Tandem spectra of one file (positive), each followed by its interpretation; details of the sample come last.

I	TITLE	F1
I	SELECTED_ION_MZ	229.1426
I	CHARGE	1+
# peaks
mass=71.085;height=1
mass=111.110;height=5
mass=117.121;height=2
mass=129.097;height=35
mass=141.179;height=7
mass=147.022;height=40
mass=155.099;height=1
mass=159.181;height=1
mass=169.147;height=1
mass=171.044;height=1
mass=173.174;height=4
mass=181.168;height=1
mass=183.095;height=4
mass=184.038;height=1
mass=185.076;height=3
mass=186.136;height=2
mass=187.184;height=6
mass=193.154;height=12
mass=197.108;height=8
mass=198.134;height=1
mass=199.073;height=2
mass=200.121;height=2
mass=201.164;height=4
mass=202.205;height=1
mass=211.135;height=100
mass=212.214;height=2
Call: Best ion formula, uncertain: C12H21O4+. A better scan would help confirm this. Elutes at 10.8 min.

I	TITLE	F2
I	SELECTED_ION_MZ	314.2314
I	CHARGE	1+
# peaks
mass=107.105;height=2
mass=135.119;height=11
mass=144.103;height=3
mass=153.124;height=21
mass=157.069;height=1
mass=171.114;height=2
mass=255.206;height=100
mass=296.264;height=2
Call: Best ion formula, uncertain: C17H32NO4+. A better scan would help confirm this. Some main peaks are unassigned, so the spectrum may be mixed. Elutes at 10.8 min.

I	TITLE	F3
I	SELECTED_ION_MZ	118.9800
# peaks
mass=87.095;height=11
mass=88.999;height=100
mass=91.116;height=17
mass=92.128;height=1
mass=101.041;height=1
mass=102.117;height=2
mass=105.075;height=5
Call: Reads as inorganic or metal-containing ion. A better scan would help confirm this. Elutes at 10.8 min.

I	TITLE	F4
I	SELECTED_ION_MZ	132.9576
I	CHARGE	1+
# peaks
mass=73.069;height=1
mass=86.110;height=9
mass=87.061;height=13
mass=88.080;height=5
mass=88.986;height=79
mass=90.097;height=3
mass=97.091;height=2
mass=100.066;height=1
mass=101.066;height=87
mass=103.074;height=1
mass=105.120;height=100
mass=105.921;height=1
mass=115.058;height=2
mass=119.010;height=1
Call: Reads as inorganic or metal-containing ion. A better scan would help confirm this. Elutes at 10.8 min.

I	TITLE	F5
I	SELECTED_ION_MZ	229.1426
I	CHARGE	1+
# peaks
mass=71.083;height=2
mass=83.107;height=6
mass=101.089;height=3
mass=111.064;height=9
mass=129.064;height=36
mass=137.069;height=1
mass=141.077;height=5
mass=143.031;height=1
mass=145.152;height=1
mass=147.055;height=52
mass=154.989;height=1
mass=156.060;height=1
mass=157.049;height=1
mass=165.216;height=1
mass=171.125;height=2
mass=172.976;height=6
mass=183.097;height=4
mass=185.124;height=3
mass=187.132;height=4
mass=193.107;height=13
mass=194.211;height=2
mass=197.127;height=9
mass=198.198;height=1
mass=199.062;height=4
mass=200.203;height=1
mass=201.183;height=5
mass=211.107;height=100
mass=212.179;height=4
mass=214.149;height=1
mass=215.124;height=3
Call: The ion is C12H21O4+. A better scan would help confirm this. Some main peaks are unassigned, so the spectrum may be mixed. Elutes at 10.8 min.

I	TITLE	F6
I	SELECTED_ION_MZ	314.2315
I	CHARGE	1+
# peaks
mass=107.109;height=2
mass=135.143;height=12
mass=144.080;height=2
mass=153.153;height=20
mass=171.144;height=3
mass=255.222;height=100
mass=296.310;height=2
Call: Best ion formula, uncertain: C17H32NO4+. A better scan would help confirm this. Elutes at 10.8 min.

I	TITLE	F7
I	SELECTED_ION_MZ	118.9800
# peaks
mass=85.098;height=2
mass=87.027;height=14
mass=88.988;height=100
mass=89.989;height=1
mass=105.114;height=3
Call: Reads as inorganic or metal-containing ion. A better scan would help confirm this. Elutes at 10.8 min.

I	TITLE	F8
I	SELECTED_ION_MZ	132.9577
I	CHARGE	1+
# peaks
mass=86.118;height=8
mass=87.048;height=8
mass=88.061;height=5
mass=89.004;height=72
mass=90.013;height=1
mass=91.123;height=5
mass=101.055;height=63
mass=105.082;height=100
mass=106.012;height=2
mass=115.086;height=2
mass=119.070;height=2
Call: Reads as inorganic or metal-containing ion. A better scan would help confirm this. Elutes at 10.8 min.

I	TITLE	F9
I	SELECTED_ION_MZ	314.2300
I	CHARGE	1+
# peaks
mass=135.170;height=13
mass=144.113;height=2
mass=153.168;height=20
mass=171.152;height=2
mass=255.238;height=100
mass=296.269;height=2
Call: Best ion formula, uncertain: C17H32NO4+. A better scan would help confirm this. Some main peaks are unassigned, so the spectrum may be mixed. Elutes at 10.8 min.

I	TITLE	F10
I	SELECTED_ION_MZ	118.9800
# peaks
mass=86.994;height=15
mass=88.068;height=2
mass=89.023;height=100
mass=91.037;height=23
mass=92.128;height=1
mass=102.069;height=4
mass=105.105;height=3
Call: Reads as inorganic or metal-containing ion. A better scan would help confirm this. Elutes at 10.8 min.

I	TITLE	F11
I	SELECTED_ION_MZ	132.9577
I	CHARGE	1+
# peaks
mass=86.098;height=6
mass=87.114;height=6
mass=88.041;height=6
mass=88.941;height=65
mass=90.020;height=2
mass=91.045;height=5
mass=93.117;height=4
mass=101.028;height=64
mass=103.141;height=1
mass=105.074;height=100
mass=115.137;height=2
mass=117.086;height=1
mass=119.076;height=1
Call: Reads as inorganic or metal-containing ion. A better scan would help confirm this. Elutes at 10.8 min.

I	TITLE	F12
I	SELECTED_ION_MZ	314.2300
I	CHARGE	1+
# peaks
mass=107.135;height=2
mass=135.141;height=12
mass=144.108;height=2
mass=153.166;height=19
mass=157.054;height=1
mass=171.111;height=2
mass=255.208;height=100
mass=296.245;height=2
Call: Best ion formula, uncertain: C17H32NO4+. A better scan would help confirm this. Some main peaks are unassigned, so the spectrum may be mixed. Elutes at 10.8 min.

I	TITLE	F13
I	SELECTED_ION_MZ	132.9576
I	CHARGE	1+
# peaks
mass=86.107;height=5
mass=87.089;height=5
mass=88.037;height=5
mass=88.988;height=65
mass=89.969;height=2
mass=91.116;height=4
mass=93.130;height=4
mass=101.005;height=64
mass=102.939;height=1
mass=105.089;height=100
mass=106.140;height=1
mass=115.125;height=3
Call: Reads as inorganic or metal-containing ion. A better scan would help confirm this. Elutes at 10.8 min.

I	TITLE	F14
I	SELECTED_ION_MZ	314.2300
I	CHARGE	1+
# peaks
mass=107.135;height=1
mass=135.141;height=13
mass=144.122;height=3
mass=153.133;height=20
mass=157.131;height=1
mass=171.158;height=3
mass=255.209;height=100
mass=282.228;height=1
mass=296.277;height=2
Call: Best ion formula, uncertain: C17H32NO4+. A better scan would help confirm this. Some main peaks are unassigned, so the spectrum may be mixed. Elutes at 10.8 min.

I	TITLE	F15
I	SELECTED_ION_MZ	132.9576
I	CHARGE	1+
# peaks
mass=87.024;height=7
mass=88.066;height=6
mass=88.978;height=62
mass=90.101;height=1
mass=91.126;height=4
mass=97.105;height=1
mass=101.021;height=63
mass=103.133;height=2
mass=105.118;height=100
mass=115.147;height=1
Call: Reads as inorganic or metal-containing ion. A better scan would help confirm this. Elutes at 10.8 min.

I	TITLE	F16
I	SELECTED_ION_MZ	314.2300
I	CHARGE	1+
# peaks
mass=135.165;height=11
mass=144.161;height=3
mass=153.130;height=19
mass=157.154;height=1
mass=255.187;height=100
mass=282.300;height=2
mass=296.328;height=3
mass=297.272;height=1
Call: Best ion formula, uncertain: C17H32NO4+. A better scan would help confirm this. Some main peaks are unassigned, so the spectrum may be mixed. Elutes at 10.9 min.

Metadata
Organism: Homo sapiens
MS platform: LTQ Orbitrap Velos (Thermo Scientific)
Study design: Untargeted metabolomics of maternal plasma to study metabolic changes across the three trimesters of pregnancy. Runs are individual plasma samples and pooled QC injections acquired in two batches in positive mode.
Material: maternal plasma
Dataset: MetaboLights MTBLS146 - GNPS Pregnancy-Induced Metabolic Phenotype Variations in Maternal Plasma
Tags: Homo sapiens
